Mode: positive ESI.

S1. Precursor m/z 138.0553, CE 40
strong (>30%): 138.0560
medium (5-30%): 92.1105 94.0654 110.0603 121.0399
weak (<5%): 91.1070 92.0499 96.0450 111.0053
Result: Composition C7H8NO2+; not identified further. The spectrum may be mixed. tR 6.3 min.

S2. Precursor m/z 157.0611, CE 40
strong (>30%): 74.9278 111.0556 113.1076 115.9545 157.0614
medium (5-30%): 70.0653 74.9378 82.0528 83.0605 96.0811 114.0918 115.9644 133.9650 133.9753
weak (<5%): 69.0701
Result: [M+H]+ of C6H8N2O3; best candidate, uncertain: O=C(O)C(O)Cc1c[nH]cn1. Much of the strong signal is not assigned to this ion. The spectrum may be mixed. tR 6.3 min.

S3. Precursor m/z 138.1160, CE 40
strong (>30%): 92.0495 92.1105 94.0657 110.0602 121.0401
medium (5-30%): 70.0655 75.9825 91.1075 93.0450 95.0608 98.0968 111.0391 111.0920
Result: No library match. No formula scored well. Mass differences fit CH2O2 to 92.1105. Fragments with one fitting formula: 111.0920 C6H11N2+, 98.0968 C6H12N+, 95.0608 C5H7N2+, 94.0657 C6H8N+, 70.0655 C4H8N+. The spectrum may be mixed. tR 6.3 min.

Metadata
Mass spectrometer: Thermo Q Exactive HF-X Orbitrap
Preparation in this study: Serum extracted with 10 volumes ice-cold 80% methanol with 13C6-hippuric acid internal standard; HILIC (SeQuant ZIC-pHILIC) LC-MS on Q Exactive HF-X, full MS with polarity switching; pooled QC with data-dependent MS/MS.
Run type: pooled QC
Method: positive ion data-dependent MS/MS
Sample: material: Blood (serum); chromatography: HILIC; SeQuant ZIC- pHILIC (150 x 2.1mm,5um)
Project: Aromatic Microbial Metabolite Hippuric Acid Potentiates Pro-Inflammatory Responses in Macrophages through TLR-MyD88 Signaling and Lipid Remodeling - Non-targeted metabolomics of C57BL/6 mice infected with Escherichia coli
